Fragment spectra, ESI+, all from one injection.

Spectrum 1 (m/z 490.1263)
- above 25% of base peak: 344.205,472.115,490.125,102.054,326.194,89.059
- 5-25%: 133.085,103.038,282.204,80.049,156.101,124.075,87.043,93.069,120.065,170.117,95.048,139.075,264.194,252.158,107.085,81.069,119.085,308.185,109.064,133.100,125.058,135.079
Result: Losses from the precursor: H2O to 472.115. Small ions: 170.117 C9H16NO2+, 156.101 C8H14NO2+, 139.075 C8H11O2+, 133.100 C10H13+, 133.085 C6H13O3+, 125.058 C7H9O2+, 124.075 C7H10NO+, 120.065 C4H10NO3+, 119.085 C9H11+, 109.064 C7H9O+, 107.085 C8H11+, 103.038 C4H7O3+, 102.054 C4H8NO2+, 95.048 C6H7O+, 93.069 C7H9+, 89.059 C4H9O2+, 87.043 C4H7O2+, 81.069 C6H9+, 80.049 C5H6N+. Commonly read as 133.085 (polyethylene glycol unit), 89.059 (polyethylene glycol unit), though other structures fit. tR 235 s.

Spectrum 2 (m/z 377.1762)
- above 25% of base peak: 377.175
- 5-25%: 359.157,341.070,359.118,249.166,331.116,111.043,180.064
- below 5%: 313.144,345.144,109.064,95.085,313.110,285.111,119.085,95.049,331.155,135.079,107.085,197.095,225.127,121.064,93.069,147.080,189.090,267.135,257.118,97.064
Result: The ion is C15H30NaO9+. Another ion of the same compound would help confirm this. tR 235 s.

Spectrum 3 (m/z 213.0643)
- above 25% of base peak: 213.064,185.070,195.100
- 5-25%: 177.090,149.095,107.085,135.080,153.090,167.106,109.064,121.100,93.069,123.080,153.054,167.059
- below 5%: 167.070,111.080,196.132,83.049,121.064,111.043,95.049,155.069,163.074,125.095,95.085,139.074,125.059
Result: C12H9N2O2+; most likely C12H8N2O2 as [M+H]+. No structure assigned. tR 238 s.

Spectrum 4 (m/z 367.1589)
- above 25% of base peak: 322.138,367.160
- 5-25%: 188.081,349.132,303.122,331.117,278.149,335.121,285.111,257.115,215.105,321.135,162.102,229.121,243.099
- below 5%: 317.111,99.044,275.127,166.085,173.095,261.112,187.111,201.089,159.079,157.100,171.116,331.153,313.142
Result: Losses from the precursor: CH3NO to 322.138. Small ions: 162.102 C9H12N3+. Candidate ion formulas, none certain: C16H23N4O6+ (score 0.13, explains 64%). tR 245 s.

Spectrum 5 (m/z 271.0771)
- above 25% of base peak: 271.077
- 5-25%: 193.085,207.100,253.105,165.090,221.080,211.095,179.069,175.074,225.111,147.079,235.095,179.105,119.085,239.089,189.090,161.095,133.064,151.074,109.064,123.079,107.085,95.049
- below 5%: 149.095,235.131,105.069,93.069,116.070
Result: The ion is C10H16NaO7+. Another ion of the same compound would help confirm this. tR 258 s.

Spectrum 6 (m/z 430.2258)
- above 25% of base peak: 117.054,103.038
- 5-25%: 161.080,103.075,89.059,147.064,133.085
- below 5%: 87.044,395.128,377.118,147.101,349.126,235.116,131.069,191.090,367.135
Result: Likely COC(=O)COCCOCCOCCOCCOCCOCCOCC(=O)O (C17H32O11, [M+NH4]+). Likely class: Carboxylic acids and derivatives. Confidence 0.73. tR 258 s.
Ranked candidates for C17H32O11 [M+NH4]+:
COC(=O)COCCOCCOCCOCCOCCOCCOCC(=O)O: 0.73
not listed: 0.27
Annotated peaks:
161.080 C7H13O4+ (*CCOCCOCC(=O)OC)
147.064 C6H11O4+
133.085 C6H13O3+
117.054 C5H9O3+ (*CCOCC(=O)OC)
103.075 C5H11O2+
103.038 C4H7O3+
89.059 C4H9O2+
87.044 C4H7O2+

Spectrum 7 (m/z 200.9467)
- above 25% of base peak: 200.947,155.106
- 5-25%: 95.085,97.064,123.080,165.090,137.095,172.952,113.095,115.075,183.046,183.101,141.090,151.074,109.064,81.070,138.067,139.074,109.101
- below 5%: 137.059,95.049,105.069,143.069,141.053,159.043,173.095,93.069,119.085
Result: Losses from the precursor: CO to 172.952. tR 259 s.

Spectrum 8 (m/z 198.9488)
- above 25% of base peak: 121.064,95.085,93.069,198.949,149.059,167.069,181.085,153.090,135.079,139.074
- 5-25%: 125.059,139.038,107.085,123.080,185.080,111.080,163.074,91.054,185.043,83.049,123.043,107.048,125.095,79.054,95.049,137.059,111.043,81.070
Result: No confident match or formula. tR 259 s.

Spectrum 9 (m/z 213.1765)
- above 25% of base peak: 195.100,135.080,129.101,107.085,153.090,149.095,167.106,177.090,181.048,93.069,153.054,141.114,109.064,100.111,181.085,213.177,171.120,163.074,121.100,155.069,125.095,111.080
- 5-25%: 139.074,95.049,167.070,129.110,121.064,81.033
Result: Unassigned. tR 269 s.

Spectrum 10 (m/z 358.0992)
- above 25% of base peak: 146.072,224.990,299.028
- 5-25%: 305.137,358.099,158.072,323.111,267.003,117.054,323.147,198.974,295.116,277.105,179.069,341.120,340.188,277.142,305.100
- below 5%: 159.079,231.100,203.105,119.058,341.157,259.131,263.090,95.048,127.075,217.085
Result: Likely metal adduct ion. Confidence 0.52. tR 271 s.

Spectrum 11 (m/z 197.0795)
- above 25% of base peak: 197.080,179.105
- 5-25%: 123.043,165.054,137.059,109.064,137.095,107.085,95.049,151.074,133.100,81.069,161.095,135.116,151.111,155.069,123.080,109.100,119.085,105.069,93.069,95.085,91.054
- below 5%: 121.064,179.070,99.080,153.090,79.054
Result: The ion is C10H13O4+. Confidence 1.00. tR 271 s.
Annotated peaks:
197.080 precursor
179.070 C10H11O3+ loss of H2O
165.054 C9H9O3+ loss of CH4O
155.069 C8H11O3+ loss of C2H2O
153.090 C9H13O2+ loss of CO2
151.074 C9H11O2+ loss of CH2O2
137.059 C8H9O2+ loss of C2H4O2
123.080 C8H11O+ loss of C2H2O3
123.043 C7H7O2+ loss of C3H6O2
121.064 C8H9O+ loss of C2H4O3
119.085 C9H11+ loss of CH2O4
109.100 C8H13+ loss of C2O4
109.064 C7H9O+ loss of C3H4O3
107.085 C8H11+ loss of C2H2O4
105.069 C8H9+ loss of C2H4O4
99.080 C6H11O+ loss of C4H2O3
95.085 C7H11+
95.049 C6H7O+
93.069 C7H9+
91.054 C7H7+
81.069 C6H9+
79.054 C6H7+

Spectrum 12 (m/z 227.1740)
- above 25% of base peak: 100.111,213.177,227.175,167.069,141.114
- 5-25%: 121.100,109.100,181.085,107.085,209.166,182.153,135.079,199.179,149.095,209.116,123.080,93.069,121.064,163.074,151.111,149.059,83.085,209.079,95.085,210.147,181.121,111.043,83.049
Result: Tentative composition C12H23N2O2+. Confidence 0.78. tR 272 s.
Ranked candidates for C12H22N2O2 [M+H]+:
1,8-diazacyclotetradecane-2,7-dione, O=C1CCCCC(=O)NCCCCCCN1: 0.15
not listed: 0.85
Annotated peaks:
227.175 precursor
210.147 C12H20NO2+ loss of NH3
199.179 C11H23N2O+ loss of CO
182.153 C11H20NO+ loss of CH3NO
181.121 C11H17O2+ loss of CH6N2
151.111 C10H15O+ loss of C2H8N2O
149.095 C10H13O+ loss of C2H10N2O
135.079 C9H11O+ loss of C3H12N2O
123.080 C8H11O+
121.100 C9H13+
121.064 C8H9O+
111.043 C6H7O2+
109.100 C8H13+
107.085 C8H11+
100.111 C6H14N+
95.085 C7H11+
93.069 C7H9+
83.085 C6H11+
83.049 C5H7O+

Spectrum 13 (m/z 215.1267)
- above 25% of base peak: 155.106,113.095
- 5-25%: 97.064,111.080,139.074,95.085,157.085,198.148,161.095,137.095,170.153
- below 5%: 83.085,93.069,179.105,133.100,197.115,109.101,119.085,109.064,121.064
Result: [M+H]+ of C11H18O4; best candidate, uncertain: 8,10-dioxoundecanoic acid, CC(=O)CC(=O)CCCCCCC(=O)O. Likely class: Keto acids and derivatives. Confidence 0.59. tR 281 s.
Ranked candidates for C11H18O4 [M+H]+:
8,10-dioxoundecanoic acid, CC(=O)CC(=O)CCCCCCC(=O)O: 0.59
6,8-dioxononyl acetate, CC(=O)CC(=O)CCCCCOC(C)=O: 0.03
not listed: 0.38
Annotated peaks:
161.095 C11H13O+ loss of 3 H2O
157.085 C8H13O3+ loss of C3H6O
155.106 C9H15O2+ loss of C2H4O2
139.074 C8H11O2+ loss of C3H8O2
137.095 C9H13O+ loss of C2H6O3
113.095 C7H13O+
111.080 C7H11O+
97.064 C6H9O+
95.085 C7H11+
83.085 C6H11+

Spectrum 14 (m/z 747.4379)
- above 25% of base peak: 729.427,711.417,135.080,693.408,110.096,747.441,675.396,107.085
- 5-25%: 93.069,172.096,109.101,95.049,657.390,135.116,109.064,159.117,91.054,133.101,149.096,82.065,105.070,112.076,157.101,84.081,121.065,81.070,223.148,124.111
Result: C40H63N2O11+; most likely C40H62N2O11 as [M+H]+. No structure assigned. Confidence 0.77. tR 294 s.
Annotated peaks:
747.441 precursor
729.427 C40H61N2O10+ loss of H2O
711.417 C40H59N2O9+ loss of 2 H2O
693.408 C40H57N2O8+ loss of 3 H2O
675.396 C40H55N2O7+ loss of H8O4
657.390 C33H57N2O11+ loss of C7H6
172.096 C8H14NO3+
159.117 C12H15+
157.101 C12H13+
149.096 C10H13O+
135.116 C10H15+
135.080 C9H11O+
133.101 C10H13+
124.111 C8H14N+
121.065 C8H9O+
112.076 C6H10NO+
110.096 C7H12N+
109.101 C8H13+
109.064 C7H9O+
107.085 C8H11+
105.070 C8H9+
95.049 C6H7O+
93.069 C7H9+
91.054 C7H7+
84.081 C5H10N+
82.065 C5H8N+
81.070 C6H9+

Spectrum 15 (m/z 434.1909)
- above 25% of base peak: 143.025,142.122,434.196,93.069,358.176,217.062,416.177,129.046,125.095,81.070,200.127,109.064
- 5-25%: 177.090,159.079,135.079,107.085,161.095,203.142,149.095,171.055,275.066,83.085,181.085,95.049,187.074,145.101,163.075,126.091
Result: Candidate ion formulas, none certain: C19H33NO8P+ (score 0.85, explains 94%). If right, neutral C19H32NO8P, [M+H]+. Under C19H33NO8P+: assigned ions: 358.176 C17H29NO5P+, 275.066 C11H16O6P+, 217.062 C9H14O4P+, 203.142 C14H19O+, 200.127 C10H18NO3+, 187.074 C12H11O2+, 181.085 C10H13O3+, 177.090 C11H13O2+, 163.075 C10H11O2+, 161.095 C11H13O+, 159.079 C11H11O+, 149.095 C10H13O+, 145.101 C11H13+, 142.122 C8H16NO+, 135.079 C9H11O+, 126.091 C7H12NO+, 125.095 C8H13O+, 109.064 C7H9O+, 107.085 C8H11+, 95.049 C6H7O+, 93.069 C7H9+, 83.085 C6H11+, 81.070 C6H9+. tR 311 s.

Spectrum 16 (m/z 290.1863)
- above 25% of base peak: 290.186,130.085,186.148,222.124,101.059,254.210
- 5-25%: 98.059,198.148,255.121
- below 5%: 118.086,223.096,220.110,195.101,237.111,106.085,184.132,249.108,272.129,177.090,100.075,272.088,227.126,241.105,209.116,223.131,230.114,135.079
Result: Losses from the precursor: HCl to 254.210, C5H8 to 222.124. Small ions: 130.085 C6H12NO2+, 101.059 C5H9O2+, 98.059 C5H8NO+. Candidate ion formulas, none certain: C14H29NO3P+ (score 0.28, explains 74%). tR 311 s.

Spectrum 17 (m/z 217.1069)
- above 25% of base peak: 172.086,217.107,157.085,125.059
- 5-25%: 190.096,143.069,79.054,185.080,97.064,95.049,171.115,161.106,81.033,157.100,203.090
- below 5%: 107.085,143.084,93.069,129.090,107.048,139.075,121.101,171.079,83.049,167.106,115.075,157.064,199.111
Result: Tentative composition C11H13N4O+. Confidence 0.56. tR 317 s.
Annotated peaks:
217.107 precursor
190.096 C10H12N3O+ loss of HCN
172.086 C10H10N3+ loss of CH3NO
161.106 C10H13N2+ loss of CN2O
121.101 C9H13+ loss of C2N4O
107.085 C8H11+
107.048 C7H7O+
97.064 C6H9O+
95.049 C6H7O+
93.069 C7H9+
81.033 C5H5O+
79.054 C6H7+

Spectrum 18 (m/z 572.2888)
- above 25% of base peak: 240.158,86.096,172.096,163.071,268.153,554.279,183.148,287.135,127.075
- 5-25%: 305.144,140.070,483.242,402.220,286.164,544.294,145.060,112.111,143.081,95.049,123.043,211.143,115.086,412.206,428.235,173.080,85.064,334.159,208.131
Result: Losses from the precursor: H2O to 554.279, CO to 544.294. Small ions: 173.080 C8H13O4+, 172.096 C8H14NO3+, 143.081 C6H11N2O2+, 140.070 C7H10NO2+, 127.075 C7H11O2+, 123.043 C7H7O2+, 115.086 C5H11N2O+, 112.111 C7H14N+, 95.049 C6H7O+, 86.096 C5H12N+, 85.064 C5H9O+. Commonly read as 86.096 (leucine or isoleucine immonium), though other structures fit. Candidate ion formulas, none certain: C25H42N5O10+ (score 0.35, explains 96%). tR 324 s.

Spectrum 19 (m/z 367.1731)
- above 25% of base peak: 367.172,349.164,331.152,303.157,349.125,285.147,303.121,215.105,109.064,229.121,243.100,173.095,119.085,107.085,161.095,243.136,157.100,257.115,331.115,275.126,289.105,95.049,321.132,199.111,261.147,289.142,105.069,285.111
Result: C19H27O7+; most likely C19H26O7 as [M+H]+. No structure assigned. Confidence 0.94. tR 325 s.
Annotated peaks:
367.172 precursor
331.152 C19H23O5+ loss of 2 H2O
321.132 C17H21O6+ loss of C2H6O
303.157 C18H23O4+ loss of CH2O2 + H2O
303.121 C17H19O5+ loss of C2H8O2
289.142 C17H21O4+ loss of C2H6O3
289.105 C16H17O5+ loss of C3H10O2
285.147 C18H21O3+ loss of CH6O4
285.111 C17H17O4+ loss of C2H10O3
275.126 C16H19O4+ loss of C3H8O3
261.147 C16H21O3+
257.115 C16H17O3+
243.136 C16H19O2+
229.121 C15H17O2+
215.105 C14H15O2+
199.111 C14H15O+
173.095 C12H13O+
161.095 C11H13O+
157.100 C12H13+
119.085 C9H11+
109.064 C7H9O+
107.085 C8H11+
105.069 C8H9+
95.049 C6H7O+

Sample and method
Source given for the study: environmental samples
Acquired on: Q Exactive
Preparation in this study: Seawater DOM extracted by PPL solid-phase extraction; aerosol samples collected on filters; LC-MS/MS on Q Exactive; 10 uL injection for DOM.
Study design: Non-targeted LC-MS/MS of seawater dissolved organic matter and sea spray aerosol from a mesocosm experiment with induced phytoplankton blooms. Samples come from three blooms and replicate mesocosm tanks (MART A, B, C), with filter, PPL and methanol blanks.
Setting: BEAST 2018 mesocosm experiment
Extract: PPL solid-phase extraction
Material: seawater dissolved organic matter
Bloom: 3
Dataset: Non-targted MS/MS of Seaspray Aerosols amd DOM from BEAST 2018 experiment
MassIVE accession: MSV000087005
